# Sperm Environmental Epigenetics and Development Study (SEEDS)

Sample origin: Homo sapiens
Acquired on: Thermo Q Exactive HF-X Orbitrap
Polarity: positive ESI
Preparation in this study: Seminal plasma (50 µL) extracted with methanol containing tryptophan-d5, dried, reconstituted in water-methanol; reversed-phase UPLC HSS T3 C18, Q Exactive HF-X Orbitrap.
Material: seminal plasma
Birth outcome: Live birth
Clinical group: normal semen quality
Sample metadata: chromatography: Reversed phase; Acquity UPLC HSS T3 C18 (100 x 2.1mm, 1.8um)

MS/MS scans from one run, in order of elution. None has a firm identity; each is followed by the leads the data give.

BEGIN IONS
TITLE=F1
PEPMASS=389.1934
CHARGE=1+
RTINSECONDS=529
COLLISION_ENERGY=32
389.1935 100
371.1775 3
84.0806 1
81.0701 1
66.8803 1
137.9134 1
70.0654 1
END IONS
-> Fragments with one fitting formula: 84.0806 C5H10N+, 81.0701 C6H9+, 70.0654 C4H8N+.

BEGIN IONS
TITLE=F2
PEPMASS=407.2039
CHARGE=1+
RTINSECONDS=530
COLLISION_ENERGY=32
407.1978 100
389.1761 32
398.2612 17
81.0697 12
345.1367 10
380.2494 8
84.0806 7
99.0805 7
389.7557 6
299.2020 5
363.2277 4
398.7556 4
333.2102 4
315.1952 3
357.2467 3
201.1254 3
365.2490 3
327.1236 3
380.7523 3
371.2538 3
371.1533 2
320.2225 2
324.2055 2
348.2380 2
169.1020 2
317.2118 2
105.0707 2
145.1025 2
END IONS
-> Fragments with one fitting formula: 99.0805 C6H11O+, 84.0806 C5H10N+, 81.0697 C6H9+.

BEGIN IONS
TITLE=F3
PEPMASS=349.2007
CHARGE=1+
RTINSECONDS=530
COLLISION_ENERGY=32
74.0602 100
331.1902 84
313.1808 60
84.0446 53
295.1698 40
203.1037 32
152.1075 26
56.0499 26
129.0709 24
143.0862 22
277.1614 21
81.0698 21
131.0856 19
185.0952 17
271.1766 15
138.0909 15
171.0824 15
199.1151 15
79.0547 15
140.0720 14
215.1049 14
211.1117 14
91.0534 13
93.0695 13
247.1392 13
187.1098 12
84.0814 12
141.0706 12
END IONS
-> Neutral losses: H2O to 331.1902, 2 H2O to 313.1808, 3 H2O to 295.1698. Fragments with one fitting formula: 152.1075 C9H14NO+, 143.0862 C11H11+, 131.0856 C10H11+, 93.0695 C7H9+, 84.0814 C5H10N+, 84.0446 C4H6NO+, 81.0698 C6H9+, 79.0547 C6H7+, 74.0602 C3H8NO+, 56.0499 C3H6N+.

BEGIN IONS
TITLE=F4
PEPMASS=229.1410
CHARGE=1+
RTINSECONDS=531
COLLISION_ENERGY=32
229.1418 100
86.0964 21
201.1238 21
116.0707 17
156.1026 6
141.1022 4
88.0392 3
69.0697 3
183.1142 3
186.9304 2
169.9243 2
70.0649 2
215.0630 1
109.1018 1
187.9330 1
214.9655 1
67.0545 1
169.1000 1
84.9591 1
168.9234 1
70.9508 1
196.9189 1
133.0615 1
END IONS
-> Reads as inorganic or metal-containing ion. A better scan would help confirm this.

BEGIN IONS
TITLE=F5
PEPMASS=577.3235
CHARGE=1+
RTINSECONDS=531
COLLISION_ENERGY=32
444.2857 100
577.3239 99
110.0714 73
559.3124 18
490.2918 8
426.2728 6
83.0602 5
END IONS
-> Neutral losses: H2O to 559.3124. Ranked ion formulas (unconfirmed): C29H45N4O8+, score 0.67. If right, neutral C29H44N4O8, [M+H]+. If C29H45N4O8+: peaks explained: 559.3124 C29H43N4O7+, 490.2918 C26H40N3O6+, 444.2857 C25H38N3O4+, 110.0714 C5H8N3+, 83.0602 C4H7N2+.

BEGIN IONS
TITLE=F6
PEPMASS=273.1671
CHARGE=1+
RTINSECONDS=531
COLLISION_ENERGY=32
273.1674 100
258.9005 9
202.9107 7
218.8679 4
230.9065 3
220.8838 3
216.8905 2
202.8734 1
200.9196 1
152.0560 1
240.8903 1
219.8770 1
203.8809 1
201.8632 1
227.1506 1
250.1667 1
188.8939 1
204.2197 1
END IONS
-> Reads as inorganic or metal-containing ion.

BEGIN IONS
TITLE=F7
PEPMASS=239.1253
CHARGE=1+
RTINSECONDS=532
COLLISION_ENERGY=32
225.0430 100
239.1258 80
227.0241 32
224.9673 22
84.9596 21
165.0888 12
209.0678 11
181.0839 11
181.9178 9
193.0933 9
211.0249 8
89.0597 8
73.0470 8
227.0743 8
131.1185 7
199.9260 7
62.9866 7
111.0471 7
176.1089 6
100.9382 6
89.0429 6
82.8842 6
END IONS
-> Reads as siloxane background ion.

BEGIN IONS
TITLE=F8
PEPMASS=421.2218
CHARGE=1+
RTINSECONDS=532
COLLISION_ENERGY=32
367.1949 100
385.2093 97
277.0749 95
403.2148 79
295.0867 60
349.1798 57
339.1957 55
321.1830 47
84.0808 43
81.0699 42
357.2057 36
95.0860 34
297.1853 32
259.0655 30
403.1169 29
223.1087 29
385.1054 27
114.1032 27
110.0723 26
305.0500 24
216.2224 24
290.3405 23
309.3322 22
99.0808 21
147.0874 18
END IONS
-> Neutral losses: CH2O2 + H2O to 357.2057. Fragments with one fitting formula: 99.0808 C6H11O+, 95.0860 C7H11+, 84.0808 C5H10N+, 81.0699 C6H9+.

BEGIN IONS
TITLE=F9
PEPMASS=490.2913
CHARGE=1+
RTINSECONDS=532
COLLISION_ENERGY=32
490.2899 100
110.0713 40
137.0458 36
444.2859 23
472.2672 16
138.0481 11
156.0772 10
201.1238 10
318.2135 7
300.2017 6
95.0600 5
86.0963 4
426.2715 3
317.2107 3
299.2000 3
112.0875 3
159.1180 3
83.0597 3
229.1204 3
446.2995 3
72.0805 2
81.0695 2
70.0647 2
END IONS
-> Ion formula C26H40N3O6+; adduct and structure open. A better scan would help confirm this. The spectrum may be mixed.
Structure candidates for C26H39N3O6 [M+H]+, most likely first: 12% O=C(CCCCCCC1C(=O)C=CC1C=CC(O)CCCCCO)NC(Cc1cnc[nH]1)C(=O)O (in silico) | 4% CCCCCC(O)C=CC1C(=O)CC(=O)C1CCCCCCC(=O)NC(Cc1cnc[nH]1)C(=O)O (in silico) | 3% CCCCCC(O)C=CC1C2CC(OO2)C1CC=CCCCC(=O)NC(Cc1cnc[nH]1)C(=O)O (in silico) | 81% something else
Fragment ions: 70.0647: C4H8N+ | 72.0805: C4H10N+ | 81.0695: C6H9+ | 83.0597: C4H7N2+ | 86.0963: C5H12N+ | 95.0600: C5H7N2+ | 110.0713: C5H8N3+ | 112.0875: C5H10N3+ | 156.0772: C6H10N3O2+ | 201.1238: C9H17N2O3+ | 299.2000: C20H27O2+ (C6H13N3O4 lost) | 317.2107: C20H29O3+ (C6H11N3O3 lost) | 444.2859: C25H38N3O4+ (CH2O2 lost) | 490.2899: C26H40N3O6+ precursor

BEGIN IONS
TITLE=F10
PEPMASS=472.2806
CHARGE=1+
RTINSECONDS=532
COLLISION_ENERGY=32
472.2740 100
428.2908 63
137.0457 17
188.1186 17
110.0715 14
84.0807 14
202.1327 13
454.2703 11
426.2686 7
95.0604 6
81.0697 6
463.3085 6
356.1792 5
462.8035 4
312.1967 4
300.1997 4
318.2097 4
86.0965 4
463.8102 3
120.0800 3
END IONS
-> Neutral losses: CO2 to 428.2908. Fragments with one fitting formula: 137.0457 C5H5N4O+, 110.0715 C5H8N3+, 95.0604 C5H7N2+, 86.0965 C5H12N+, 84.0807 C5H10N+, 81.0697 C6H9+. The spectrum may be mixed.

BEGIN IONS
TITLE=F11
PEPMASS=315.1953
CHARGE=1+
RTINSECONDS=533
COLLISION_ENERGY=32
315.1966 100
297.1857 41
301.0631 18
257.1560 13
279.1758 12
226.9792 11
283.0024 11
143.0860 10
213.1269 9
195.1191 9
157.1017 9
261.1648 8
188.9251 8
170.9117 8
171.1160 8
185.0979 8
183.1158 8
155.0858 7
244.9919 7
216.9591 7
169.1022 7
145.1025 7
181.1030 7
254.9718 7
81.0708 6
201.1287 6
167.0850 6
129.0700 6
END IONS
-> Ion formula C20H27O3+; adduct and structure open.

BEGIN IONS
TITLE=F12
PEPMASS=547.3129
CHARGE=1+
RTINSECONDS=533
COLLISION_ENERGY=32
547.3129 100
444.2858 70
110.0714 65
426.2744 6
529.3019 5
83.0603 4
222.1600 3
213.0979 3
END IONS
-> Ion formula C28H43N4O7+; adduct and structure open. Likely class: Carboxylic acids and derivatives. A better scan would help confirm this.
Fragment ions: 83.0603: C4H7N2+ | 110.0714: C5H8N3+ | 222.1600: C12H20N3O+ | 426.2744: C25H36N3O3+ (C3H7NO4 lost) | 444.2858: C25H38N3O4+ (C3H5NO3 lost) | 529.3019: C28H41N4O6+ (H2O lost) | 547.3129: C28H43N4O7+ precursor

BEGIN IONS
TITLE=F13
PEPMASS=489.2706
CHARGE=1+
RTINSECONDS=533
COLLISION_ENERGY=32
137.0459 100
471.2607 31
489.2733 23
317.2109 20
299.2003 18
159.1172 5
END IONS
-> Best ion formula, uncertain: C25H37N4O6+.
Fragment ions: 137.0459: C5H5N4O+ | 159.1172: C12H15+ | 299.2003: C20H27O2+ (C5H10N4O4 lost) | 317.2109: C20H29O3+ (C5H8N4O3 lost) | 471.2607: C25H35N4O5+ (H2O lost) | 489.2733: C25H37N4O6+ precursor

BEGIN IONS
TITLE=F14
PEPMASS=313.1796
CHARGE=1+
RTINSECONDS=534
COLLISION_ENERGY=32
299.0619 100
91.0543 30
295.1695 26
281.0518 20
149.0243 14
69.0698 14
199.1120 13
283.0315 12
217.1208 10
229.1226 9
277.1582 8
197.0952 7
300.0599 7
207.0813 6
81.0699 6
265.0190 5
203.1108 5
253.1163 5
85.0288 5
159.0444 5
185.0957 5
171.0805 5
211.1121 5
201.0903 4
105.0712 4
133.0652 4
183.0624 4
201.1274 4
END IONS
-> Fragments with one fitting formula: 91.0543 C7H7+, 81.0699 C6H9+, 69.0698 C5H9+. The spectrum may be mixed.

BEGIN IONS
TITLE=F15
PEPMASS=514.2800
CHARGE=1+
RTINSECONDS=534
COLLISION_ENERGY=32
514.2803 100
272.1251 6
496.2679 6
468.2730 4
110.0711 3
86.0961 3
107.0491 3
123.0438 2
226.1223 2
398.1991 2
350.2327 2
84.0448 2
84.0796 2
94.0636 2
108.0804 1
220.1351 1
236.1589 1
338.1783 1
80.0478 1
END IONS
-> Best ion formula, uncertain: C29H40NO7+. A better scan would help confirm this.
Fragment ions: 84.0448: C4H6NO+ | 86.0961: C5H12N+ | 107.0491: C7H7O+ | 108.0804: C7H10N+ | 123.0438: C7H7O2+ | 226.1223: C15H16NO+ | 272.1251: C13H20O6+• | 350.2327: C20H32NO4+ (C9H8O3 lost) | 468.2730: C28H38NO5+ (CH2O2 lost) | 496.2679: C29H38NO6+ (H2O lost) | 514.2803: C29H40NO7+ precursor

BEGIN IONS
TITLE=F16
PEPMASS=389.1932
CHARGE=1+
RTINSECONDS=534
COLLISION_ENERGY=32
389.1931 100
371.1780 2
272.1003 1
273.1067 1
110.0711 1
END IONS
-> Best ion formula, uncertain: C20H30NaO6+.

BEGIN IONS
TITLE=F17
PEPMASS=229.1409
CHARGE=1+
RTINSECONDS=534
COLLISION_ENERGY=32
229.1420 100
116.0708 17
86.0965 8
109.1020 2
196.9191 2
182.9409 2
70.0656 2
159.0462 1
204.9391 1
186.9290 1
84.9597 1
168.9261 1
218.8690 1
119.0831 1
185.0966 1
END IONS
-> Reads as inorganic or metal-containing ion. A better scan would help confirm this.

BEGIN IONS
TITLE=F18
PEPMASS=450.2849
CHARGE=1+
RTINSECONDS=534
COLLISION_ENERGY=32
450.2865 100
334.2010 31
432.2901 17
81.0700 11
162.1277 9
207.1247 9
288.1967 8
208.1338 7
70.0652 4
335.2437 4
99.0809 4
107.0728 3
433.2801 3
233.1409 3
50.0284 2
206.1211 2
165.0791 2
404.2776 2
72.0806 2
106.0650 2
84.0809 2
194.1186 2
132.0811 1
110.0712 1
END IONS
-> Best ion formula, uncertain: C25H40NO6+.
Fragment ions: 70.0652: C4H8N+ | 72.0806: C4H10N+ | 81.0700: C6H9+ | 84.0809: C5H10N+ | 99.0809: C6H11O+ | 106.0650: C7H8N+ | 107.0728: C7H9N+• | 132.0811: C9H10N+ | 162.1277: C11H16N+ | 194.1186: C11H16NO2+ | 207.1247: C12H17NO2+• | 208.1338: C12H18NO2+ | 288.1967: C18H26NO2+ (C7H14O4 lost) | 334.2010: C19H28NO4+ (C6H12O2 lost) | 335.2437: C17H35O6+ (C8H5N lost) | 450.2865: C25H40NO6+ precursor

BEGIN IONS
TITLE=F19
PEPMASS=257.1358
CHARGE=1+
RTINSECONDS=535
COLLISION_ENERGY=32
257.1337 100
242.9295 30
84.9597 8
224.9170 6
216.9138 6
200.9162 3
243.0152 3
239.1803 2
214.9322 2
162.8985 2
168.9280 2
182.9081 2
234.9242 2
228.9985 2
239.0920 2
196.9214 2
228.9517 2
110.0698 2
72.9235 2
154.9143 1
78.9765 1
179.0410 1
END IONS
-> Reads as inorganic or metal-containing ion.
